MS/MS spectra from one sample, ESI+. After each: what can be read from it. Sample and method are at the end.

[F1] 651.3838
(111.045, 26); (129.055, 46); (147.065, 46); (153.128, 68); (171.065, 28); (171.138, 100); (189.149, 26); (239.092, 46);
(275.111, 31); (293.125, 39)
Formula candidates: C28H59O16+ 0.08. Elutes at 34.0 min.

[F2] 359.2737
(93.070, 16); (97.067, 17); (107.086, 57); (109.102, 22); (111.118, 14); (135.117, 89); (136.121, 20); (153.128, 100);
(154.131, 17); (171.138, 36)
Small ions: 135.117 C10H15+, 111.118 C8H15+, 109.102 C8H13+, 107.086 C8H11+, 93.070 C7H9+. Formula candidates: C19H39N2O2S+ 0.11. Elutes at 34.1 min.

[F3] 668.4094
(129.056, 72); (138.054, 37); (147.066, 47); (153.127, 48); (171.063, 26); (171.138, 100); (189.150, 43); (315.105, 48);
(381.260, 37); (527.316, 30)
Unassigned. Elutes at 34.1 min.

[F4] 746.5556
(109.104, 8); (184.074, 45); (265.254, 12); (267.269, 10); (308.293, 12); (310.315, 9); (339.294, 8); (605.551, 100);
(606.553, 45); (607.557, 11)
Formula candidates: C44H76NO8+ 0.08. Elutes at 34.1 min.

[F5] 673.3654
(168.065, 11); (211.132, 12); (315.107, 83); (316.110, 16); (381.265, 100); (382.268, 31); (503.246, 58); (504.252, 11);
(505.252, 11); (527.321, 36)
Formula candidates: C41H50N2NaO5+ 0.25. Elutes at 34.1 min.

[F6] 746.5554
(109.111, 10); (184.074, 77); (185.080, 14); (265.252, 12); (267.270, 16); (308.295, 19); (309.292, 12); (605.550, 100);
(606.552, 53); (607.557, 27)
No annotation. Elutes at 34.2 min.

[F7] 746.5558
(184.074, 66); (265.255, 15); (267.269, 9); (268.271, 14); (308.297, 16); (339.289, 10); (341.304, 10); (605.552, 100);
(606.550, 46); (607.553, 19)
Formula candidates: C44H76NO8+ 0.08. Elutes at 34.2 min.

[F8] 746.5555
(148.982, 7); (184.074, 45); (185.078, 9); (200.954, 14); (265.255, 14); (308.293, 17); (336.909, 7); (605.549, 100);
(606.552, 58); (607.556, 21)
No annotation. Elutes at 34.4 min.

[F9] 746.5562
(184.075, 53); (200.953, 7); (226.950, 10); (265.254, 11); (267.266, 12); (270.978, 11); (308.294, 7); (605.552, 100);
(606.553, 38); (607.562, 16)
Unknown. Elutes at 34.7 min.

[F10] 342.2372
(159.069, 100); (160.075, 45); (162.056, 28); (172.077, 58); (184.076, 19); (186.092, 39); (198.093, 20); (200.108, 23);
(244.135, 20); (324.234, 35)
Reads as calcium adduct ion (CaC17H36NO3+). Elutes at 34.7 min.

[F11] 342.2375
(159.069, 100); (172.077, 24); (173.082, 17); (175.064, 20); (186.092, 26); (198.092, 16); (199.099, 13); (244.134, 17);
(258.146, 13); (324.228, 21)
Formula candidates: C17H32N3O4+ 0.10. Elutes at 34.8 min.

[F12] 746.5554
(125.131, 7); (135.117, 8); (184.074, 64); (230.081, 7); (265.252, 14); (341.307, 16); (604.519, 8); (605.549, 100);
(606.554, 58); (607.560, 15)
Small ions: 135.117 C10H15+, 125.131 C9H17+. Elutes at 35.0 min.

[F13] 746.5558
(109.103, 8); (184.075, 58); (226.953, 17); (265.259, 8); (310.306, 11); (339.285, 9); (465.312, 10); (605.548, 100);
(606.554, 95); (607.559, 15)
Small ions: 109.103 C8H13+. Elutes at 35.4 min.

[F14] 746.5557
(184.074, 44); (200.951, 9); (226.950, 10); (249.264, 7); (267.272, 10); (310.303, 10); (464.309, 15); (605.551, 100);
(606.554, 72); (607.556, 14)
Unknown. Elutes at 35.7 min.

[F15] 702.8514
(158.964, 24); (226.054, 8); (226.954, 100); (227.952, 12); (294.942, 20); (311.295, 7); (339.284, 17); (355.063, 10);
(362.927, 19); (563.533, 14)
Reads as salt cluster ion (C7H9N2O21Na9K+). Elutes at 35.8 min.

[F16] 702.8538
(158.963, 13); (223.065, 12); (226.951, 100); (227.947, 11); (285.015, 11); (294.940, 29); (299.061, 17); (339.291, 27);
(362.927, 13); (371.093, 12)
Reads as salt cluster ion (C7H14O21P2Na9+). This scan alone may not settle the call. Elutes at 35.9 min.

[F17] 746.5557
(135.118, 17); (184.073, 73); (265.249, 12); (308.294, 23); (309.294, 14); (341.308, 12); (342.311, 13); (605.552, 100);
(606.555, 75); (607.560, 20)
Small ions: 135.118 C10H15+. Elutes at 36.0 min.

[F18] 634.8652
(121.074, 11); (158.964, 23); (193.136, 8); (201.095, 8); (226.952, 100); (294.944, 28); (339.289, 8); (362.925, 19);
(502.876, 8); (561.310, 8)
Reads as inorganic or metal-containing ion. Elutes at 36.0 min.

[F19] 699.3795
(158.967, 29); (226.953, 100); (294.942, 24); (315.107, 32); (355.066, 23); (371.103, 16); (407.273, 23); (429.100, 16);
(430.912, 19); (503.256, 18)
Reads as siloxane background ion. This scan alone may not settle the call. Elutes at 36.1 min.

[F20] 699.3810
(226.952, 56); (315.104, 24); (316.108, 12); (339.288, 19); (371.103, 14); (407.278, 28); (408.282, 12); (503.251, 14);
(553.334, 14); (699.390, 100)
Reads as siloxane background ion. This scan alone may not settle the call. Elutes at 36.2 min.

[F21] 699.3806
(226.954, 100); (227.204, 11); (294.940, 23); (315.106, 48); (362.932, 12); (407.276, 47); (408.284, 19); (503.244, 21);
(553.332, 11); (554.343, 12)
Reads as siloxane background ion. This scan alone may not settle the call. Elutes at 36.2 min.

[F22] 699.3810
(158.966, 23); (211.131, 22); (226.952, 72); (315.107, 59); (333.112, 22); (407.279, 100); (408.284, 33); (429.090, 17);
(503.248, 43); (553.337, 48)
Reads as siloxane background ion. This scan alone may not settle the call. Elutes at 36.2 min.

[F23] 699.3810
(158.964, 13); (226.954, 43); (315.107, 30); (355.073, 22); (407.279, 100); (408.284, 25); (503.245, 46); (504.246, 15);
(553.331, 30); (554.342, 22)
Reads as siloxane background ion. This scan alone may not settle the call. Elutes at 36.3 min.

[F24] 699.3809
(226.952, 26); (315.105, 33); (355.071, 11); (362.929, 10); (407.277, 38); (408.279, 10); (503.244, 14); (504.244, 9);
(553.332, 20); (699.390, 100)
Reads as siloxane background ion. This scan alone may not settle the call. Elutes at 36.3 min.

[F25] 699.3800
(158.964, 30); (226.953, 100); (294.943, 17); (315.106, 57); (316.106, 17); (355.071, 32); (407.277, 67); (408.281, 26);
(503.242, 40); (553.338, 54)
Reads as siloxane background ion. This scan alone may not settle the call. Elutes at 36.3 min.

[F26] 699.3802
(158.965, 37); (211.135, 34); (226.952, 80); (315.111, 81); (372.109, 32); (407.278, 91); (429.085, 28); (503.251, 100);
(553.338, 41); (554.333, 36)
Reads as siloxane background ion. This scan alone may not settle the call. Elutes at 36.4 min.

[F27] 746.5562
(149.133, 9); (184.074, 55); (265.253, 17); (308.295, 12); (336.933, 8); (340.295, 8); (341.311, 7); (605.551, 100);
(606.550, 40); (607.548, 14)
Small ions: 149.133 C11H17+. Elutes at 36.4 min.

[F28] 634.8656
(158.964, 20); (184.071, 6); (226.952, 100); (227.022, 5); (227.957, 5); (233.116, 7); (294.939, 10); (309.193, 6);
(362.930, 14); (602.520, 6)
Reads as inorganic or metal-containing ion. Elutes at 36.4 min.

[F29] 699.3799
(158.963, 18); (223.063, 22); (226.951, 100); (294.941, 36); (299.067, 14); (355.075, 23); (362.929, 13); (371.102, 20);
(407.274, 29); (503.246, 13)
Reads as siloxane background ion. Elutes at 36.4 min.

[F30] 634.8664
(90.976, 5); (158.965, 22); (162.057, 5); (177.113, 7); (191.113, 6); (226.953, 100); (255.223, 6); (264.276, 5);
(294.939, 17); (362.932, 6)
Reads as inorganic or metal-containing ion. Elutes at 36.4 min.

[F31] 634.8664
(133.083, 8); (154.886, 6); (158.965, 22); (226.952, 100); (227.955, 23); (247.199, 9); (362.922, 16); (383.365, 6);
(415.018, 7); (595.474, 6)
Reads as inorganic or metal-containing ion. Elutes at 36.4 min.

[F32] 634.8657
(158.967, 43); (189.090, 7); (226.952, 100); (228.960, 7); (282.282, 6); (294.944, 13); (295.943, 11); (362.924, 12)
Reads as inorganic or metal-containing ion. Elutes at 36.5 min.

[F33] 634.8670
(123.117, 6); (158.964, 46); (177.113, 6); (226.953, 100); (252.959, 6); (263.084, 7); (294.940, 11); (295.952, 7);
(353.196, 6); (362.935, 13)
Reads as inorganic or metal-containing ion. Elutes at 36.6 min.

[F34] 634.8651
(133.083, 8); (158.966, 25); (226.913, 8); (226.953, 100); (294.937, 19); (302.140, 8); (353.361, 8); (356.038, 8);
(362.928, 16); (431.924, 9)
Reads as inorganic or metal-containing ion. Elutes at 36.6 min.

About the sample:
Organism: Pseudomonas aeruginosa
MS platform: maXis
Preparation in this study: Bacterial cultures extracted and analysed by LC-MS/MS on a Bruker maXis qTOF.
Strain: PAO1
Treatment: phenazine-1-carboxamide
Genotype: wild type
Title: Paeruginosa PAO1 - PhzF2 metabolomics
